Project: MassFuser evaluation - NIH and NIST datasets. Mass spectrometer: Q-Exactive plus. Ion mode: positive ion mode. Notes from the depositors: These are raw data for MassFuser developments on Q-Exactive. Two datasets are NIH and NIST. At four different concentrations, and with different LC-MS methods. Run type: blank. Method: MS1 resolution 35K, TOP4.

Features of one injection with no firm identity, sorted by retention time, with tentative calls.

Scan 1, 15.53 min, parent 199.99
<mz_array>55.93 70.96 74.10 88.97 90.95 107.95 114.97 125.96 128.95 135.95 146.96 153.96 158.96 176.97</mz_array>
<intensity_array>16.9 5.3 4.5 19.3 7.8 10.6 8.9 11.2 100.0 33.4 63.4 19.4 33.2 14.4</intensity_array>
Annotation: Likely inorganic or metal-containing ion.

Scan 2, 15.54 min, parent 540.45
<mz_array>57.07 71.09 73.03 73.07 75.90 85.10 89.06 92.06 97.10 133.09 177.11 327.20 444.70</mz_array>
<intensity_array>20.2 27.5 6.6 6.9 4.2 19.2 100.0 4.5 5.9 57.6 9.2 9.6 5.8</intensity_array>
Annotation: [M+NH4]+ of C28H58O8; a weak lead is CCCCCCCCCCCCCCOCCOCCOCCOCCOCCOCCOCCO or something close to it.
Chance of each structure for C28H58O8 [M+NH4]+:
- CCCCCCCCCCCCCCOCCOCCOCCOCCOCCOCCOCCO, p=61%
- other, p=39%

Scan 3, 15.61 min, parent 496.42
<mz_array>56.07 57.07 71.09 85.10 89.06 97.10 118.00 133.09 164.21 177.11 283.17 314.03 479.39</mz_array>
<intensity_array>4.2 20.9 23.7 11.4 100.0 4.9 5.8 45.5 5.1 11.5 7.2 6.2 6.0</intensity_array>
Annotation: [M+NH4]+ of C26H54O7; a weak lead is 3,6,9,12,15,18-Hexaoxadotriacontan-1-ol, CCCCCCCCCCCCCCOCCOCCOCCOCCOCCOCCO or something close to it. Class: Organooxygen compounds.
Chance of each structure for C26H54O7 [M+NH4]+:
- 3,6,9,12,15,18-Hexaoxadotriacontan-1-ol, CCCCCCCCCCCCCCOCCOCCOCCOCCOCCOCCO, p=59%
- other, p=41%

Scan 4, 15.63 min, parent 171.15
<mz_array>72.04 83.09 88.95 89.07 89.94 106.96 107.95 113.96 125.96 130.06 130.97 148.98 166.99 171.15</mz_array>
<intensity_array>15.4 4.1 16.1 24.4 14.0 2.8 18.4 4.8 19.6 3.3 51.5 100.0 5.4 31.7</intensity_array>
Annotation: Tentative composition C9H19N2O+.

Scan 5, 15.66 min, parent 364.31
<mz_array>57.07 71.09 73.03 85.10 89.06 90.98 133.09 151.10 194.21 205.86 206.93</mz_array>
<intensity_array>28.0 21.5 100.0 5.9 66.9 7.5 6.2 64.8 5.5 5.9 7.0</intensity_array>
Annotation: [M+NH4]+ of C19H38O5; probably 2-[2-(2-dodecoxyethoxy)ethoxy]ethyl formate, CCCCCCCCCCCCOCCOCCOCCOC=O or a near isomer. Class: Carboxylic acids and derivatives.
Chance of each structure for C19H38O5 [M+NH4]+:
- 2-[2-(2-dodecoxyethoxy)ethoxy]ethyl formate, CCCCCCCCCCCCOCCOCCOCCOC=O, p=72%
- other, p=28%

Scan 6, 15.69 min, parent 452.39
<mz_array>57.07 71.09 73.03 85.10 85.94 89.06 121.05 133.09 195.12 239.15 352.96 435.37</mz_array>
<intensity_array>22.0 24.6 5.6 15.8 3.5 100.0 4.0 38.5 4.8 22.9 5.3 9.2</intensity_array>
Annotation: [M+NH4]+ of C24H50O6; a weak lead is CCCCCCCCCCCCCCOCCOCCOCCOCCOCCO or something close to it.
Chance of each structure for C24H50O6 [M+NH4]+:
- CCCCCCCCCCCCCCOCCOCCOCCOCCOCCO, p=66%
- other, p=34%

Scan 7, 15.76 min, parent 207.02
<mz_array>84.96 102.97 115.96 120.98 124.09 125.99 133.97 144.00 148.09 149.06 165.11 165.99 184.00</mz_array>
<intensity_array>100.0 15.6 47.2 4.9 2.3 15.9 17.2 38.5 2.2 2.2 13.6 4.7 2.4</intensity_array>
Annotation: Likely inorganic or metal-containing ion.

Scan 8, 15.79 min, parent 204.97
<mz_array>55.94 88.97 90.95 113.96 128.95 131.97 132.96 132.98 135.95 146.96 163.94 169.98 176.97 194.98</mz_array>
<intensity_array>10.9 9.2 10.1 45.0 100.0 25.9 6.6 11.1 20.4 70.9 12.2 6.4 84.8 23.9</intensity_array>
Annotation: Likely inorganic or metal-containing ion.

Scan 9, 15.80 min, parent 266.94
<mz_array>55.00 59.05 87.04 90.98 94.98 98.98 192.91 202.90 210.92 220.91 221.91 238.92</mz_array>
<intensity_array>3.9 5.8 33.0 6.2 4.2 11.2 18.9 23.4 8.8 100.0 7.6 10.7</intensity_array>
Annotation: Likely inorganic or metal-containing ion.

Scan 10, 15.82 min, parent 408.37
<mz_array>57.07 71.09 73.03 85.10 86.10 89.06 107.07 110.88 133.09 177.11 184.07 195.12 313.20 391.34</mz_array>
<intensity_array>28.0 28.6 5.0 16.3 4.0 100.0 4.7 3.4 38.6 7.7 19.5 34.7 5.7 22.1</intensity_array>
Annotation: [M+NH4]+ of C22H46O5; a weak lead is 2-[2-[2-(2-tetradecoxyethoxy)ethoxy]ethoxy]ethanol, CCCCCCCCCCCCCCOCCOCCOCCOCCO or something close to it. Class: Organooxygen compounds.
Chance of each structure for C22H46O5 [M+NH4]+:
- 2-[2-[2-(2-tetradecoxyethoxy)ethoxy]ethoxy]ethanol, CCCCCCCCCCCCCCOCCOCCOCCOCCO, p=68%
- other, p=32%

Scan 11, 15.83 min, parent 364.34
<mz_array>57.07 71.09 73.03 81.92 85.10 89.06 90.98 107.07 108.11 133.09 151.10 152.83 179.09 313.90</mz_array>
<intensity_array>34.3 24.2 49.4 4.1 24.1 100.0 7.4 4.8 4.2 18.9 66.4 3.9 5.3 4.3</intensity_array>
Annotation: [M+NH4]+ of C20H42O4; a weak lead is 2-[2-(2-tetradecoxyethoxy)ethoxy]ethanol, CCCCCCCCCCCCCCOCCOCCOCCO or something close to it.
Chance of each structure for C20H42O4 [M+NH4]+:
- 2-[2-(2-tetradecoxyethoxy)ethoxy]ethanol, CCCCCCCCCCCCCCOCCOCCOCCO, p=70%
- other, p=30%

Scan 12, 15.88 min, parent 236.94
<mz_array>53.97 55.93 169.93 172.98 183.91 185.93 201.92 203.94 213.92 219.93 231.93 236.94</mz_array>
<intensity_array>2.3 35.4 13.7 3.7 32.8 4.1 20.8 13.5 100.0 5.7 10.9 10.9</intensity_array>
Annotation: Likely inorganic or metal-containing ion.

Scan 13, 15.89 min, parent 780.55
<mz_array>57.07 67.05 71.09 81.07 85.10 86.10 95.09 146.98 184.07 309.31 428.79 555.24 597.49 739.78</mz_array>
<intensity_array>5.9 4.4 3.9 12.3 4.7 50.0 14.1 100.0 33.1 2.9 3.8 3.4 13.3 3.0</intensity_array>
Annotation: Likely formula C42H80NO8P ([M+Na]+, ion C42H80NNaO8P+).

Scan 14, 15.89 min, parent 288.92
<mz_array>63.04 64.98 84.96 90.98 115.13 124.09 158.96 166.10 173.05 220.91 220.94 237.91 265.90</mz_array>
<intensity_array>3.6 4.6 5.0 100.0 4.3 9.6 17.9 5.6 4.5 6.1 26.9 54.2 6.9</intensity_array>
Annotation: Likely inorganic or metal-containing ion.

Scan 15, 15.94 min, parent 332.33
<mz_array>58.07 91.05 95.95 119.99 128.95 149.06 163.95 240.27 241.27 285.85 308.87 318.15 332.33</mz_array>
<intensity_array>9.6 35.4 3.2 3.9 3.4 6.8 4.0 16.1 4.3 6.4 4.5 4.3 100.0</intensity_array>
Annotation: [M]+ of C23H42N; probably Benzyl-dimethyl-tetradecylammonium, CCCCCCCCCCCCCC[N+](C)(C)Cc1ccccc1 or a near isomer. Class: Benzene and substituted derivatives. This scan alone may not settle the call.
Chance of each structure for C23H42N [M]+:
- Benzyl-dimethyl-tetradecylammonium, CCCCCCCCCCCCCC[N+](C)(C)Cc1ccccc1, p=86%
- other, p=14%

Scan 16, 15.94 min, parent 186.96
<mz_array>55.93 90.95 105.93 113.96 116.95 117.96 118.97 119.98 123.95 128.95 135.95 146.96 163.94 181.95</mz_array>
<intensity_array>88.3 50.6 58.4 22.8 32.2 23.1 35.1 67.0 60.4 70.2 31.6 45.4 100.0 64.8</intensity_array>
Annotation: Likely inorganic or metal-containing ion.

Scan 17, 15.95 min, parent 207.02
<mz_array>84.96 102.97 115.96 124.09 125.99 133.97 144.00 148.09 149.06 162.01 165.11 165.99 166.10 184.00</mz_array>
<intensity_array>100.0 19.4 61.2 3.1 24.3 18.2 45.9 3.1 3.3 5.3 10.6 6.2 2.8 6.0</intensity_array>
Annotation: Likely inorganic or metal-containing ion.

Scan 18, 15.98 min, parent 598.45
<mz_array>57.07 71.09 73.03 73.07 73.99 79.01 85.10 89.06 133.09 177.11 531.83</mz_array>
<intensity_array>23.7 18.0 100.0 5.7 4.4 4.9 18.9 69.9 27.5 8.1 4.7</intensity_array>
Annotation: Tentative composition C30H64NO10+.
Chance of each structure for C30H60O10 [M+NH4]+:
- CCCCCCCCCCCCCC(=O)OCCOCCOCCOCCOCCOCCOCCOCCO, p=16%
- CCCCCCCCCCCCOCCOCCOCCOCCOCCOCCOCCOCCOC(C)=O, p=3%
- other, p=81%

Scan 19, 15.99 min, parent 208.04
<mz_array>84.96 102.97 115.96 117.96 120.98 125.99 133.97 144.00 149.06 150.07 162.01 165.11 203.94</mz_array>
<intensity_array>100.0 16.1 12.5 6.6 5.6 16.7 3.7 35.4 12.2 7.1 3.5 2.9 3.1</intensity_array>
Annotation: Likely calcium adduct ion: CaC7H10N3O2+.

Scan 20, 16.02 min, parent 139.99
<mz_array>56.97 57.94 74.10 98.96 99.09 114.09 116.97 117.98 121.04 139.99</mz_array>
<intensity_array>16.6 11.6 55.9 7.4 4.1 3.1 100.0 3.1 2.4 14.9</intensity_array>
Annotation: Likely inorganic or metal-containing ion. This scan alone may not settle the call.

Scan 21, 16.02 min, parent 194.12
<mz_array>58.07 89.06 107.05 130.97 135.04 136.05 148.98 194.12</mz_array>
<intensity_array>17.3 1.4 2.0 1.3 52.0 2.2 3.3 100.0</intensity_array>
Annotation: [M]+ of C11H16NO2; best candidate, uncertain: (4-carboxyphenyl)methyl-trimethylazanium, C[N+](C)(C)Cc1ccc(C(=O)O)cc1.
Chance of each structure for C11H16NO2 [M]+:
- (4-carboxyphenyl)methyl-trimethylazanium, C[N+](C)(C)Cc1ccc(C(=O)O)cc1, p=58%
- (3-carboxyphenyl)methyl-trimethylazanium, C[N+](C)(C)Cc1cccc(C(=O)O)c1, p=6%
- other, p=36%

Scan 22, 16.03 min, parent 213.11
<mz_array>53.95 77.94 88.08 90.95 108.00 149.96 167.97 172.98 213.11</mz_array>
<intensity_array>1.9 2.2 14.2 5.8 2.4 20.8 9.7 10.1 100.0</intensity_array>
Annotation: Likely inorganic or metal-containing ion.

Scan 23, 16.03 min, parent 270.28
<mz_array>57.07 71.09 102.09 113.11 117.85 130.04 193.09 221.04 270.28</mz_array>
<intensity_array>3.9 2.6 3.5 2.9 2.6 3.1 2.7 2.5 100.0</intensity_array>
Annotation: Tentative composition C17H36NO+.

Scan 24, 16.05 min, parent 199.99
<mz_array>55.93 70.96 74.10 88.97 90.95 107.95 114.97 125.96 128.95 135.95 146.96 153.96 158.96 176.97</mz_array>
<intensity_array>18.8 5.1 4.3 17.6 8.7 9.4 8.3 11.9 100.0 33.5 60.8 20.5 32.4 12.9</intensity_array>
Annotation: Likely inorganic or metal-containing ion.

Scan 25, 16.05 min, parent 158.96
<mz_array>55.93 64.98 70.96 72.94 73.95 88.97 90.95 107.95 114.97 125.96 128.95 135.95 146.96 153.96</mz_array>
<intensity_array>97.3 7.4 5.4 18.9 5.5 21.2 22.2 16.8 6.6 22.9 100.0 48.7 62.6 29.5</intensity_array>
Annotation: Likely inorganic or metal-containing ion.

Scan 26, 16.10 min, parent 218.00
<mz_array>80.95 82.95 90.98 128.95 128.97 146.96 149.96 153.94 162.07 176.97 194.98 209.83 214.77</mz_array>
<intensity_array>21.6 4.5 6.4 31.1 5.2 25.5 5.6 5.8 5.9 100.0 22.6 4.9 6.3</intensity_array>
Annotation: Likely inorganic or metal-containing ion.

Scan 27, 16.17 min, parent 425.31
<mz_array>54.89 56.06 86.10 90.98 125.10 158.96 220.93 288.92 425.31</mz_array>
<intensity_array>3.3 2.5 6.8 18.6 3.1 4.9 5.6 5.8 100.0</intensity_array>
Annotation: Ion formula C25H42N2NaO2+; adduct and structure open. Another ion of the same compound would help confirm this.

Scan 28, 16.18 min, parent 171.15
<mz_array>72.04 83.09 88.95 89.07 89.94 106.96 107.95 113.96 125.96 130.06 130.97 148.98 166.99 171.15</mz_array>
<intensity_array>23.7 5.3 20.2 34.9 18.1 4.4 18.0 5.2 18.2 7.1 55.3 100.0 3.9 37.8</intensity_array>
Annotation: Tentative composition C9H19N2O+.

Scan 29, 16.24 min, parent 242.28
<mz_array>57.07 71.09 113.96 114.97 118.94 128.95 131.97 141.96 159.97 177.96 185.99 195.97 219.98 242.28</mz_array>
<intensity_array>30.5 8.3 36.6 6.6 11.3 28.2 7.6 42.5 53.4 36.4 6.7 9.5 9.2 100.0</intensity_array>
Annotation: Tentative composition C16H36N+.
